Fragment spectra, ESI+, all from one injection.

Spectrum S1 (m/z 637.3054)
525.1824 <11.3> = C25H35O8P2+
581.2434 <100.0> = C29H43O8P2+ (loss of C4H8)
637.3063 <58.5> = C33H51O8P2+ (precursor)
-> Tentative composition C33H51O8P2+. Another ion of the same compound would help confirm this. Estimated probability 0.62. RT = 26.4 min

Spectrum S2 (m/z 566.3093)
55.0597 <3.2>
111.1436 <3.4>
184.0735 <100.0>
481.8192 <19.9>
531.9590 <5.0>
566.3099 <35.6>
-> Candidate ion formulas, none certain: C31H45NNaO7+ (score 0.10, explains 49%). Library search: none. RT = 27.8 min

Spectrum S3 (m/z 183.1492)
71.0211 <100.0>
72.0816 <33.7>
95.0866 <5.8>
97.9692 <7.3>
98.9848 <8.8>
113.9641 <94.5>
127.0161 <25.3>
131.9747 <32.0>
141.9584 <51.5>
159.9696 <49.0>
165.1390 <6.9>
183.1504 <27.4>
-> Tentative composition C10H19N2O+. The call may need more than this one scan. Much of the strong signal is not assigned to this ion. RT = 26.8 min

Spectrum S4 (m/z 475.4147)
57.0709 <7.9> = C4H9+
64.9056 <6.1>
69.9940 <5.1>
107.0498 <89.6> = C7H7O+
149.0599 <100.0> = C9H9O2+
163.1126 <12.7> = C11H15O+
167.0712 <30.4> = C9H11O3+
205.1220 <10.1> = C13H17O2+
373.8510 <7.6>
410.9017 <7.4>
-> Likely octadecyl 3-(3-tert-butyl-4-hydroxyphenyl)propanoate, CCCCCCCCCCCCCCCCCCOC(=O)CCc1ccc(O)c(C(C)(C)C)c1 or a close isomer (C31H54O3, [M+H]+). Likely class: Fatty Acyls. Estimated probability 0.71. RT = 27.2 min.
Ranked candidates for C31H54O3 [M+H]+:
octadecyl 3-(3-tert-butyl-4-hydroxyphenyl)propanoate, CCCCCCCCCCCCCCCCCCOC(=O)CCc1ccc(O)c(C(C)(C)C)c1: 0.71
tetradecyl 3-(3,5-ditert-butyl-4-hydroxyphenyl)propanoate, CCCCCCCCCCCCCCOC(=O)CCc1cc(C(C)(C)C)c(O)c(C(C)(C)C)c1: 0.04
other: 0.25

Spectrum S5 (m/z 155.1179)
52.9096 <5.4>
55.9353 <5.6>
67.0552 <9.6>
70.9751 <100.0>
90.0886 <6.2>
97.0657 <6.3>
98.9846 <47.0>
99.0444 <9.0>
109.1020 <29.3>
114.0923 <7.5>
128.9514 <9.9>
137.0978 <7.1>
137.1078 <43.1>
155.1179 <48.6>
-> Tentative composition C8H15N2O+. RT = 27.5 min

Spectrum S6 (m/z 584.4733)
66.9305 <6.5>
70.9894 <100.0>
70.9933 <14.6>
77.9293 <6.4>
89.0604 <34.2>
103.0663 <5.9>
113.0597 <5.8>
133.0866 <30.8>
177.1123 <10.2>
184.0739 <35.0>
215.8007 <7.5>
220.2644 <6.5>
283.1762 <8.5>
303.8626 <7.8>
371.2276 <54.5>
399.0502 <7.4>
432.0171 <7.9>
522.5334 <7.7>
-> Low-mass fragments fit 133.0866 C6H13O3+, 113.0597 C6H9O2+, 89.0604 C4H9O2+. Formula: undetermined. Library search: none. RT = 28.1 min

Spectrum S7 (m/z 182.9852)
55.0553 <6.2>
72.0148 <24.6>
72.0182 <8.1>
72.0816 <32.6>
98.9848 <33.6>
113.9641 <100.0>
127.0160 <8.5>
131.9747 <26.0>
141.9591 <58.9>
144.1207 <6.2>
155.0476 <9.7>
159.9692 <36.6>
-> Likely inorganic or metal-containing ion. Estimated probability 0.80. RT = 26.8 min

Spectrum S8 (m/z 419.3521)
71.0023 <23.4>
71.0064 <78.1>
71.0863 <6.3> = C5H11+
103.1407 <6.1>
107.0496 <100.0> = C7H7O+
146.8712 <7.1>
149.0600 <26.8> = C9H9O2+
171.0336 <6.8>
-> Tentative composition C27H47O3+. Estimated probability 0.83. RT = 26.8 min.
Ranked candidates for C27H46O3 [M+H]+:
octadecyl 3-(4-hydroxyphenyl)propanoate, CCCCCCCCCCCCCCCCCCOC(=O)CCc1ccc(O)cc1: 0.24
3-(4-hydroxyphenyl)propyl octadecanoate, CCCCCCCCCCCCCCCCCC(=O)OCCCc1ccc(O)cc1: 0.12
21-(4-hydroxyphenyl)henicosanoic acid, O=C(O)CCCCCCCCCCCCCCCCCCCCc1ccc(O)cc1: 0.09
3-(4-octadecoxyphenyl)propanoic acid, CCCCCCCCCCCCCCCCCCOc1ccc(CCC(=O)O)cc1: 0.08
nonadecyl 2-(4-hydroxyphenyl)acetate, CCCCCCCCCCCCCCCCCCCOC(=O)Cc1ccc(O)cc1: 0.06
other: 0.41

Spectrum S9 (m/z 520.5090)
57.0707 <2.7> = C4H9+
71.0863 <1.3>
71.9667 <1.2>
81.0707 <2.1>
97.1018 <1.9>
132.0486 <1.3>
133.0861 <1.6>
177.0546 <21.9>
177.1137 <1.5>
195.0662 <3.1>
233.1183 <2.5>
264.2692 <16.0> = C18H34N+
280.2634 <10.5> = C18H34NO+
282.2771 <2.0>
502.4987 <56.4> = C34H64NO+ (loss of H2O)
502.5691 <2.9>
520.5089 <100.0> = C34H66NO2+ (precursor)
-> Ion C34H66NO2+, likely [M+H-H2O]+ of C34H67NO3; structure open. Estimated probability 0.71. RT = 28.0 min

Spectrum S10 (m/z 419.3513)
73.0578 <7.1>
73.0613 <11.6>
92.9937 <6.0>
107.0497 <100.0> = C7H7O+
149.0605 <35.3> = C9H9O2+
-> Tentative composition C27H47O3+. Estimated probability 0.84. RT = 27.2 min.
Ranked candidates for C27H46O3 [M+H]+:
octadecyl 3-(4-hydroxyphenyl)propanoate, CCCCCCCCCCCCCCCCCCOC(=O)CCc1ccc(O)cc1: 0.24
21-(4-hydroxyphenyl)henicosanoic acid, O=C(O)CCCCCCCCCCCCCCCCCCCCc1ccc(O)cc1: 0.06
3-(4-hydroxyphenyl)propyl octadecanoate, CCCCCCCCCCCCCCCCCC(=O)OCCCc1ccc(O)cc1: 0.05
methyl 2-(4-octadecoxyphenyl)acetate, CCCCCCCCCCCCCCCCCCOc1ccc(CC(=O)OC)cc1: 0.04
other: 0.61

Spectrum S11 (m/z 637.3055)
70.9930 <29.0> = C3FO+
187.2280 <2.2>
214.0505 <2.1>
287.3063 <2.2>
334.6951 <2.2>
459.9088 <2.1>
464.3885 <2.3>
525.1820 <8.0> = C29H27FN2NaO5+
581.2441 <100.0> = C33H35FN2NaO5+ (loss of C4H8)
637.3066 <71.7> = C37H43FN2NaO5+ (precursor)
-> Tentative composition C37H43FN2NaO5+. Estimated probability 0.55. RT = 27.2 min.
Ranked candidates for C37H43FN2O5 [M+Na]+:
CC(C)c1c(C(=O)Nc2ccccc2)c(-c2ccccc2)c(-c2ccc(F)cc2)n1CCC(O)CC(O)CC(=O)OC(C)(C)C: 0.43
other: 0.57

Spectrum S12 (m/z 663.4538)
495.2662 <26.4> = C30H40O4P+
551.3290 <87.5> = C34H48O4P+
607.3914 <100.0> = C38H56O4P+ (loss of C4H8)
663.4540 <28.6> = C42H64O4P+ (precursor)
-> [M+H]+ of C42H63O4P, probably Tris(2,4-di-tert-butylphenyl)phosphate, CC(C)(C)c1ccc(OP(=O)(Oc2ccc(C(C)(C)C)cc2C(C)(C)C)Oc2ccc(C(C)(C)C)cc2C(C)(C)C)c(C(C)(C)C)c1. Likely class: Organic phosphoric acids and derivatives. Estimated probability 0.78. RT = 26.6 min.
Ranked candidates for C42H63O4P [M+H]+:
Tris(2,4-di-tert-butylphenyl)phosphate, CC(C)(C)c1ccc(OP(=O)(Oc2ccc(C(C)(C)C)cc2C(C)(C)C)Oc2ccc(C(C)(C)C)cc2C(C)(C)C)c(C(C)(C)C)c1: 0.78
other: 0.22

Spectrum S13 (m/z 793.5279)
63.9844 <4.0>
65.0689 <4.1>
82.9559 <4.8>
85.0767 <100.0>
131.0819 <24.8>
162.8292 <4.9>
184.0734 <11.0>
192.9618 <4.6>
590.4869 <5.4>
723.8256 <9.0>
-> Low-mass fragments fit 131.0819 C5H11N2O2+, 85.0767 C4H9N2+. Formula: undetermined. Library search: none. RT = 27.3 min

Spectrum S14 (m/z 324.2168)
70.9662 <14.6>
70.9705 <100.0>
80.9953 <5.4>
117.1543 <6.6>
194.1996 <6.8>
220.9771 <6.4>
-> Tentative composition C18H30NO4+. Much of the strong signal is not assigned to this ion. RT = 27.3 min

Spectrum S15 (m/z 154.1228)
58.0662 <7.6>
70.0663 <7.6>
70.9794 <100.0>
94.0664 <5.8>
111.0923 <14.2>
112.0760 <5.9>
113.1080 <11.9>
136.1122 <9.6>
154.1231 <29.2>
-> Ion formula C9H16NO+; adduct and structure open. Much of the strong signal is not assigned to this ion. RT = 27.7 min

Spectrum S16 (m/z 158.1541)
57.0707 <1.8> = C4H9+
58.0660 <1.7> = C3H8N+
60.0457 <0.8>
71.0660 <1.3>
71.0691 <10.3>
72.0816 <1.6> = C4H10N+ (loss of C5H10O)
87.0559 <0.9>
98.0606 <1.1>
98.0968 <1.8> = C6H12N+ (loss of C3H8O)
99.0449 <0.8>
100.0763 <1.3> = C5H10NO+ (loss of C4H10)
100.1126 <1.2> = C6H14N+ (loss of C3H6O)
102.0920 <21.9> = C5H12NO+ (loss of C4H8)
114.0917 <3.3> = C6H12NO+ (loss of C3H8)
116.0710 <2.0>
130.9467 <0.8>
134.0278 <0.8>
140.1069 <4.9>
158.1542 <100.0> = C9H20NO+ (precursor)
-> Ion C9H20NO+, likely [M+H]+ of C9H19NO; structure open. Estimated probability 0.90. RT = 26.5 min

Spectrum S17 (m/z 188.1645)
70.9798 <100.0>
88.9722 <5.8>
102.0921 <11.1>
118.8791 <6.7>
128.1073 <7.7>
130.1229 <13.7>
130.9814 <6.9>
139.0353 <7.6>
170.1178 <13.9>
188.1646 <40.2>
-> Tentative composition C10H22NO2+. Another ion of the same compound would help confirm this. Much of the strong signal is not assigned to this ion. RT = 27.0 min

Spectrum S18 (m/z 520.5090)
57.0707 <1.8>
71.0865 <1.1>
85.1015 <1.4>
109.1024 <1.1>
177.0550 <31.2>
184.0740 <1.5>
195.0655 <8.2>
213.0764 <5.5>
233.1183 <6.2>
251.1272 <1.4>
264.2694 <12.4> = C18H34N+
269.1404 <1.8>
280.2634 <9.4> = C18H34NO+
281.2676 <1.6>
282.2767 <2.1>
352.7193 <1.2>
429.0105 <1.4>
474.4209 <1.5>
502.4991 <46.3> = C34H64NO+ (loss of H2O)
520.5097 <100.0> = C34H66NO2+ (precursor)
-> Tentative composition C34H66NO2+. Another ion of the same compound would help confirm this. Estimated probability 0.71. RT = 27.1 min

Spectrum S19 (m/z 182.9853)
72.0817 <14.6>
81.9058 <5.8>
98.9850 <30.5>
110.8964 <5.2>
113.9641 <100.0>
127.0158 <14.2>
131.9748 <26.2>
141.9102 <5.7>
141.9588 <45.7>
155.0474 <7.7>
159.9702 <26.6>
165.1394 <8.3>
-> Likely inorganic or metal-containing ion. Estimated probability 0.80. RT = 27.2 min

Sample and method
Acquired on: Q Exactive
Study design: LC-MS/MS data from mouse whole brain lipid extracts and lipid standard mixes were acquired to support FDR-controlled metabolite annotation for imaging mass spectrometry. The runs differ mainly in collision energy and sample type (brain extract vs standard mix).
Run details: material: lipid standard mix; run type: standard
Data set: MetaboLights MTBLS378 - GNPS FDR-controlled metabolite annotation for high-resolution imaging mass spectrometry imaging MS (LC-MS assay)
Tags: GNPS Metabolomics MetaboLights
MassIVE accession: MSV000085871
